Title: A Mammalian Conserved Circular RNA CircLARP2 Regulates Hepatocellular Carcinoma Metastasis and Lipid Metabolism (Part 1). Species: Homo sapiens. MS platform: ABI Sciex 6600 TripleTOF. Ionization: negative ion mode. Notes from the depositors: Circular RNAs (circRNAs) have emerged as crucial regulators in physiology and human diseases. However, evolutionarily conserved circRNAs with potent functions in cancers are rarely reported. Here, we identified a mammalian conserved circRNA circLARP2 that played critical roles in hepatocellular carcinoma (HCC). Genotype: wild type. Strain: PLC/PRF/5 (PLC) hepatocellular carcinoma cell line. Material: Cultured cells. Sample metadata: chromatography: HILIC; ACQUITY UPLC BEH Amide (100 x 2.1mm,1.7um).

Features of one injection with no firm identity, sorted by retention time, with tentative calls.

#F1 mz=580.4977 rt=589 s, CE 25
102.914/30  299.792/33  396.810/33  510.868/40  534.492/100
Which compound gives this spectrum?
Tentative composition C35H66NO5-. A better scan would help confirm this. Some main peaks are unassigned, so the spectrum may be mixed.

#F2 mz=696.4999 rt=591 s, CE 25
206.240/3  251.202/23(C16H27O2-)  253.218/15(C16H29O2-)  277.218/100(C18H29O2-)  277.250/7
279.235/5(C18H31O2-)  305.248/5  322.767/4  369.760/4  418.273/5(C21H41NO5P-)
436.282/10  466.684/4  696.503/22(C39H71NO7P- (precursor))
What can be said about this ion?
Ion C39H71NO7P-, likely [M-H]- of C39H72NO7P; structure open.

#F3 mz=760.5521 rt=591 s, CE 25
78.958/4  152.995/6  227.202/32(C14H27O2-)  253.218/100(C16H29O2-)  255.234/11(C16H31O2-)
281.249/8(C18H33O2-)  283.266/5(C18H35O2-)  391.227/3  419.259/2  446.307/3
464.317/7(C23H47NO6P-)  490.335/2  673.485/6(C37H70O8P-)  700.531/39(C39H75NO7P-)
Identity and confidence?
Ion C41H79NO9P-, likely [M+HCOO]- of C40H78NO7P; structure open. Class: Glycerophospholipids.

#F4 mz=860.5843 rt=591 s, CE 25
78.958/3  83.895/2  112.985/5  168.043/4  229.196/4(C17H25-)
241.013/4  279.237/4  283.243/37(C21H31-)  327.234/100(C22H31O2-)  390.951/4
401.253/3  472.324/7(C32H42NO2-)  490.332/24(C25H49NO6P-)  768.728/3  800.564/50(C47H79NO7P-)
802.476/3
Annotation?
Tentatively the lipid PC O-40:8 (C48H82NO7P, [M+HCOO]-).

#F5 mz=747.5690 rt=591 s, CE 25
78.958/8  152.996/5(C3H6O5P-)  168.043/21(C4H11NO4P-)  253.219/3  255.234/9(C16H31O2-)
281.250/17(C18H33O2-)  283.239/9  283.273/3  284.247/11  301.219/7(C20H29O2-)
301.902/4  327.235/27(C22H31O2-)  328.237/25  418.277/4  419.265/3
436.286/7  437.290/9  687.547/100(C38H76N2O6P-)
Identity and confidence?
Tentative composition C40H80N2O8P-. Class: Organic phosphoric acids and derivatives. The spectrum may be mixed.

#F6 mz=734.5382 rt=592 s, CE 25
227.202/100(C14H27O2-)  255.234/4  301.219/4  303.234/6(C20H31O2-)  446.306/3
464.316/7(C23H47NO6P-)  674.515/30(C37H73NO7P-)
What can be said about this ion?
Tentatively the lipid PC O-30:1 (C38H76NO7P, [M+HCOO]-).

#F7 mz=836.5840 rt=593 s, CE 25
78.959/2  152.996/4  229.196/7(C17H25-)  283.242/32  303.234/10(C20H31O2-)
327.234/100(C22H31O2-)  329.251/4  419.259/4  448.323/6(C30H42NO2-)  466.333/23
749.522/4  776.563/71(C45H79NO7P-)
What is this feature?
Tentatively the lipid PC O-38:6 (C46H82NO7P, [M+HCOO]-).

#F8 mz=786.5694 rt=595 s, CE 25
78.958/15  152.995/35(C3H6O5P-)  251.202/3  253.218/100(C16H29O2-)  277.218/21(C18H29O2-)
279.234/14(C18H31O2-)  281.250/37(C18H33O2-)  283.265/40(C18H35O2-)  301.900/3  415.227/4(C21H36O6P-)
417.243/16(C21H38O6P-)  419.259/24(C21H40O6P-)  435.251/6  437.267/8(C21H42O7P-)  466.335/3
490.332/6(C25H49NO6P-)  699.500/39(C39H72O8P-)  726.547/35(C41H77NO7P-)
Identity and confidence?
Tentative composition C43H81NO9P-. The spectrum may be mixed.

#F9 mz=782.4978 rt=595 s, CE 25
185.820/7  253.218/100(C16H29O2-)  255.235/24  267.236/10  279.235/37(C18H31O2-)
281.250/77(C18H33O2-)  293.064/7  324.368/9  458.207/7  714.510/49(C39H73NO8P-)
733.622/7
Identity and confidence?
Tentatively the lipid PE 34:2 (C39H74NO8P, [M-H+HCOONa]-). Another ion of the same compound would help confirm this.

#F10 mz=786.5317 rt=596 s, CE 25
78.958/10  152.996/20(C3H6O5P-)  253.218/100(C16H29O2-)  277.218/11(C18H29O2-)  279.234/9(C18H31O2-)
281.249/22(C18H33O2-)  283.265/25(C18H35O2-)  415.228/3  417.244/12  419.258/15(C21H40O6P-)
435.254/4  437.269/5(C21H42O7P-)  490.332/8(C25H49NO6P-)  699.500/25(C39H72O8P-)  726.548/36
786.539/4(C42H77NO10P- (precursor))
Annotation?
Probably PS 36:2, C42H78NO10P, as [M-H]-. The spectrum may be mixed.

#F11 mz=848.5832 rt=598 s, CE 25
78.958/3  152.995/4  156.902/3  168.042/4  229.197/7(C17H25-)
249.187/3  281.250/4  283.245/36(C21H31-)  297.279/5  301.949/5
327.234/100(C22H31O2-)  389.247/3  460.323/7(C31H42NO2-)  478.333/23(C31H44NO3-)  502.446/3
732.538/3  788.563/51(C46H79NO7P-)  848.575/9(C48H83NO9P- (precursor))
Identity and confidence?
Ion C48H83NO9P-, likely [M+HCOO]- of C47H82NO7P; structure open.

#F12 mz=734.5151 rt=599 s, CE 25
227.202/100(C14H27O2-)  255.234/6(C16H31O2-)  257.230/6  267.234/3  268.238/5
269.241/3  271.245/4  301.218/46(C20H29O2-)  301.255/3  303.235/14(C20H31O2-)
315.234/35(C21H31O2-)  436.285/5(C21H43NO6P-)  450.301/9(C22H45NO6P-)  464.317/6(C23H47NO6P-)  587.681/3
619.209/3  674.515/30  734.515/19(C42H73NO7P- (precursor))
Best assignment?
Tentative composition C42H73NO7P-.

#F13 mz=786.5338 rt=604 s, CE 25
78.958/2  152.995/4  253.218/100(C16H29O2-)  279.234/11(C18H31O2-)  281.250/13(C18H33O2-)
283.270/4  327.235/5(C22H31O2-)  417.244/2  419.259/2  472.321/3
490.332/8(C25H49NO6P-)  699.498/4(C39H72O8P-)  726.547/35  786.545/2
Annotation?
Tentative composition C42H77NO10P-. The spectrum may be mixed.

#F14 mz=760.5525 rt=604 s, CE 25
253.218/100(C16H29O2-)  255.233/2  446.306/3  464.316/8(C23H47NO6P-)  700.531/30(C39H75NO7P-)
Identity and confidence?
Tentatively the lipid PC O-32:2 (C40H78NO7P, [M+HCOO]-).

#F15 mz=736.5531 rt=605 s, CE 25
227.202/100(C14H27O2-)  255.234/11(C16H31O2-)  301.218/3  302.219/2  303.230/2
448.321/3  466.333/7(C23H49NO6P-)  676.531/51(C37H75NO7P-)
Which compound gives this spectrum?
Probably PC O-30:0, C38H78NO7P, as [M+HCOO]-.

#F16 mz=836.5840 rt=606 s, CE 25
78.958/3  152.996/4(C3H6O5P-)  224.070/2  259.243/6(C19H31-)  283.267/9
285.259/2  303.234/100(C20H31O2-)  327.235/3  329.250/35(C22H33O2-)  419.260/4(C28H35O3-)
437.274/2  464.315/5(C23H47NO6P-)  472.326/3  490.331/15(C25H49NO6P-)  749.514/4
776.563/42(C45H79NO7P-)
Annotation?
Tentatively the lipid PC O-38:6 (C46H82NO7P, [M+HCOO]-).

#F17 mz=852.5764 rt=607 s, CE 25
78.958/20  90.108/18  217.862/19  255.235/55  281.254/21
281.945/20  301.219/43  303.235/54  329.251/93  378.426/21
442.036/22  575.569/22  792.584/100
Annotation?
The ion is C47H83NO10P-. A better scan would help confirm this.

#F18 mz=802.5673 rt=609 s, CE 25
168.043/6(C4H11NO4P-)  224.070/5(C7H15NO5P-)  253.218/53(C16H29O2-)  255.234/42(C16H31O2-)  279.234/100(C18H31O2-)
281.250/80(C18H33O2-)  283.243/15(C21H31-)  295.265/26(C19H35O2-)  303.235/5(C20H31O2-)  309.280/4(C20H37O2-)
327.234/37(C22H31O2-)  329.250/51(C22H33O2-)  480.309/8  490.335/7  492.313/5
506.329/4  742.543/63(C41H77NO8P-)  802.563/17(C43H81NO10P- (precursor))
Best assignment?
Tentative composition C43H81NO10P-.

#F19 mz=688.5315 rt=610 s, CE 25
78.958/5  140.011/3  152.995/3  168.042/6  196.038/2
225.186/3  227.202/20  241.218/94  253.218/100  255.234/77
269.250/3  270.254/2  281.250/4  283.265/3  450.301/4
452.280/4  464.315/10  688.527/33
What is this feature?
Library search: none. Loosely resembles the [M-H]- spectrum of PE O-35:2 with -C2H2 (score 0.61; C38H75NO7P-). No confident formula. The spectrum may be mixed.

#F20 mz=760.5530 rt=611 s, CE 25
152.996/3  253.218/100(C16H29O2-)  255.233/5(C16H31O2-)  446.304/2  464.317/7(C23H47NO6P-)
673.488/3  700.531/27(C39H75NO7P-)
Which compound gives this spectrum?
Ion C41H79NO9P-, likely [M+HCOO]- of C40H78NO7P; structure open.

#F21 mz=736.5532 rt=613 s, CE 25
122.109/4  132.006/4  217.861/4  227.202/100(C14H27O2-)  255.234/15(C16H31O2-)
302.223/7  303.233/7(C20H31O2-)  466.335/5  676.530/39(C37H75NO7P-)
Identity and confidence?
Probably PC O-30:0, C38H78NO7P, as [M+HCOO]-.

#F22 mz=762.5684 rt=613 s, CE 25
253.218/100(C16H29O2-)  448.320/3  466.332/8(C23H49NO6P-)  702.547/38(C39H77NO7P-)
Annotation?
Tentatively the lipid PC O-32:1 (C40H80NO7P, [M+HCOO]-).

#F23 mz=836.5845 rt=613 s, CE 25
78.958/4  152.996/10(C3H6O5P-)  259.245/6(C19H31-)  283.267/22  285.260/4
301.949/4  303.234/100(C20H31O2-)  327.235/8(C22H31O2-)  329.250/41(C22H33O2-)  419.259/12(C21H40O6P-)
437.271/4(C28H37O4-)  464.315/6(C23H47NO6P-)  466.332/2  472.323/3  490.332/13(C25H49NO6P-)
614.008/2  749.521/7  776.562/50(C45H79NO7P-)
What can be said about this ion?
Tentatively the lipid PC O-38:6 (C46H82NO7P, [M+HCOO]-).

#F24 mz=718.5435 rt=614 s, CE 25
168.043/3  241.218/7(C15H29O2-)  255.234/100(C16H31O2-)  269.250/8(C17H33O2-)  480.312/3
718.543/14(C39H77NO8P- (precursor))
What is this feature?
Probably PE 34:0, C39H78NO8P, as [M-H]-.

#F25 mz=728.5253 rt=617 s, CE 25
253.218/100(C16H29O2-)  255.233/6(C16H31O2-)  267.234/9(C17H31O2-)  279.234/26(C18H31O2-)  280.237/3
281.250/11(C18H33O2-)  474.339/3  492.349/6(C25H51NO6P-)
Which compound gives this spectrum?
Ion C40H75NO8P-, likely [M-H]- of C40H76NO8P; structure open. The spectrum may be mixed.
